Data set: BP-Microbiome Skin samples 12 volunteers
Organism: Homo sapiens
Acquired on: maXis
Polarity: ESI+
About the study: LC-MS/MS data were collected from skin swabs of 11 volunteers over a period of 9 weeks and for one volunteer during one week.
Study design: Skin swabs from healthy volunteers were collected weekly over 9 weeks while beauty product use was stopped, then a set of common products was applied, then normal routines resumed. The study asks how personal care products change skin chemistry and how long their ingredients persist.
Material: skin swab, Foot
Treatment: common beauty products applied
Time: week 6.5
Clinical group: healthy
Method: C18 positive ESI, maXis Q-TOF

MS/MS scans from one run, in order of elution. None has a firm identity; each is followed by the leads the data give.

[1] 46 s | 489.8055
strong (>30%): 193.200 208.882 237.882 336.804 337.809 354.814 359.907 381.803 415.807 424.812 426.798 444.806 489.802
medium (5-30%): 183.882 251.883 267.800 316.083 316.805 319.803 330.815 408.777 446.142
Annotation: Mass differences fit C2H2O3 to 415.807.

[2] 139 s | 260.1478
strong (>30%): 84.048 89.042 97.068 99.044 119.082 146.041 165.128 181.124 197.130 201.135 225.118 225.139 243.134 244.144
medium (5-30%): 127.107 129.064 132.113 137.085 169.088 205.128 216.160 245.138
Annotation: Ion formula probably C12H22NO5+. The call may need more than this one scan. Some main peaks are unassigned, so the spectrum may be mixed.

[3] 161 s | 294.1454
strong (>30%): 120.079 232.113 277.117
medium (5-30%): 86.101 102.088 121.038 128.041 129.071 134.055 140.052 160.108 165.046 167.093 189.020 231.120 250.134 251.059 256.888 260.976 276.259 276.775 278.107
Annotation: Ion formula probably C14H20N3O4+.

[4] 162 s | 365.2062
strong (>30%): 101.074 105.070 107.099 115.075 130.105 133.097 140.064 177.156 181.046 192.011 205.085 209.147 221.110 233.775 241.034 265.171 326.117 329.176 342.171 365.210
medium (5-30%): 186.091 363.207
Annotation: Small ions: 105.070 C8H9+.

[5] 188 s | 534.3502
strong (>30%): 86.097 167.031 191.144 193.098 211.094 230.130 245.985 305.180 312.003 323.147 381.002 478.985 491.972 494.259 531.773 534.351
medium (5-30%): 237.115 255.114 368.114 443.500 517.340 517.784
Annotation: Small ions: 86.097 C5H12N+. Possible markers: 86.097 (leucine or isoleucine immonium).

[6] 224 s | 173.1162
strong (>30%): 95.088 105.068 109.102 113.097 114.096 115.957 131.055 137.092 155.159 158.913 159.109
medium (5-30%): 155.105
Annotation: Ion formula probably C9H17O3+. Another ion of the same compound would help confirm this.

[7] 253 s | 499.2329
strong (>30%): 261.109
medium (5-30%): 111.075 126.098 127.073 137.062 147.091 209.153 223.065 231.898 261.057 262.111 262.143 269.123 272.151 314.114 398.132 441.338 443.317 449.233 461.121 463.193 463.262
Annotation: Ion formula probably C26H36NaO8+. Another ion of the same compound would help confirm this. Confidence 0.70.
Annotated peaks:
- 127.073 C5H12NaO2+
- 209.153 C13H21O2+
- 261.057 C8H14NaO8+
- 261.109 C13H18NaO4+
- 269.123 C10H21O8+

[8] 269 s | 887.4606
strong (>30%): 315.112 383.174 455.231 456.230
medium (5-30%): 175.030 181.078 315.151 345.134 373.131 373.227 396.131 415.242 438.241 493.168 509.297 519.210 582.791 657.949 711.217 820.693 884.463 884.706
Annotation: Ion formula probably C42H72NaO18+.
Annotated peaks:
- 345.134 C19H21O6+
- 373.131 C13H25O12+
- 493.168 C22H30NaO11+
- 519.210 C23H35O13+

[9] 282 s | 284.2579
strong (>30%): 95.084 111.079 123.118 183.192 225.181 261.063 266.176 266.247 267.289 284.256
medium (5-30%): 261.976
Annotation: Ion formula probably C17H34NO2+.

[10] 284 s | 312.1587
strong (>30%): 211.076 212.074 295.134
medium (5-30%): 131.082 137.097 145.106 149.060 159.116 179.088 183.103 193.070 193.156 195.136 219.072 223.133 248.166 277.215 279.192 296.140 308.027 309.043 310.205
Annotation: Ion formula probably C19H22NO3+.

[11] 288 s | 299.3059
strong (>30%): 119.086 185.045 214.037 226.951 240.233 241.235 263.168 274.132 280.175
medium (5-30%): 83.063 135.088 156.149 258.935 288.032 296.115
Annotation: Mass differences fit C3H9N to 240.233.

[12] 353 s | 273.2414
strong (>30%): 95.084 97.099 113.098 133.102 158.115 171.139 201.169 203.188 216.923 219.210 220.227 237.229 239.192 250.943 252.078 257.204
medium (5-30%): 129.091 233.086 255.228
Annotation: Ion formula probably C16H33O3+. A better scan would help confirm this. Some main peaks are unassigned, so the spectrum may be mixed.

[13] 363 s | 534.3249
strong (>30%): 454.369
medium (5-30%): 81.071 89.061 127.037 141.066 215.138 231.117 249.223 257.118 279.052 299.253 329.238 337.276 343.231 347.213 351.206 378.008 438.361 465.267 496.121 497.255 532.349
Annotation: Mass differences fit SO3 to 454.369. Small ions: 89.061 C4H9O2+, 81.071 C6H9+. Possible markers: 89.061 (polyethylene glycol unit). Tentative formulas, best first: C30H48NO5S+ (76% of fragment height).

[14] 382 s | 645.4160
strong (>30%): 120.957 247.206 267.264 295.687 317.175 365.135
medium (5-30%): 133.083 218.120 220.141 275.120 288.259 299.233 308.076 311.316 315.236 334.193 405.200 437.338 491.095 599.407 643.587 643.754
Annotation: Mass differences fit CH2O2 to 599.407.

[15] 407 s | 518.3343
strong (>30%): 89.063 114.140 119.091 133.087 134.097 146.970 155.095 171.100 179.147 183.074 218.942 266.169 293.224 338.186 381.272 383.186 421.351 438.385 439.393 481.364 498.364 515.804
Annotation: Ion formula probably C26H48NO9+. The call may need more than this one scan. Some main peaks are unassigned, so the spectrum may be mixed.

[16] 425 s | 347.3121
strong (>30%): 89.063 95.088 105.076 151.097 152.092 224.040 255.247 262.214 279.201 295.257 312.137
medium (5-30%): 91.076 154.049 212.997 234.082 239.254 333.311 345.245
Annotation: Ion formula probably C20H43O4+. A better scan would help confirm this. Some main peaks are unassigned, so the spectrum may be mixed.

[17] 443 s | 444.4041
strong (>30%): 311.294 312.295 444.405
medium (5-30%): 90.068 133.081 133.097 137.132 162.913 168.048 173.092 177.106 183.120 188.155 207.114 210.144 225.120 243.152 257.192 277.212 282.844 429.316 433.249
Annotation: Ion formula probably C26H54NO4+. Some main peaks are unassigned, so the spectrum may be mixed.

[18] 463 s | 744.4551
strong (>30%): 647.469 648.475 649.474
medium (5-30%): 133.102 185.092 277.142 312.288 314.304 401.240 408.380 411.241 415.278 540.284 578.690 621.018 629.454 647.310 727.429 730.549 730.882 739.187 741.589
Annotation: Mass differences fit NH3 to 727.429. Small ions: 133.102 C10H13+.

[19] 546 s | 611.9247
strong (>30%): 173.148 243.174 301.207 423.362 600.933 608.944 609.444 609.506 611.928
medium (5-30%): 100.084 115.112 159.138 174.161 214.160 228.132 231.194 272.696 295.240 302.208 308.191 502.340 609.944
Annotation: Small ions: 174.161 C8H20N3O+.

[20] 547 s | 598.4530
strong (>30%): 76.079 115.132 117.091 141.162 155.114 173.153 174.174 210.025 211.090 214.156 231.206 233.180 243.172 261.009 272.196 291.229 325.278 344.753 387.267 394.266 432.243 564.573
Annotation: Ion formula probably C30H64NO10+. The call may need more than this one scan. Some main peaks are unassigned, so the spectrum may be mixed.

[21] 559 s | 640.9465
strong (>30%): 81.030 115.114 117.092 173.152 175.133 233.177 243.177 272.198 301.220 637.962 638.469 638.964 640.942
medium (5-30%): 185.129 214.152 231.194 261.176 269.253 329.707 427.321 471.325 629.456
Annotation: Small ions: 117.092 C6H13O2+.

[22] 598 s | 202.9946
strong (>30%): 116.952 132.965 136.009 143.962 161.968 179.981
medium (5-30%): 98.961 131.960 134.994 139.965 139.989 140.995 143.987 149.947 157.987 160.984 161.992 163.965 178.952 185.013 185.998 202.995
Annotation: Ion formula probably C6H7N2O2S2+. Some main peaks are unassigned, so the spectrum may be mixed.
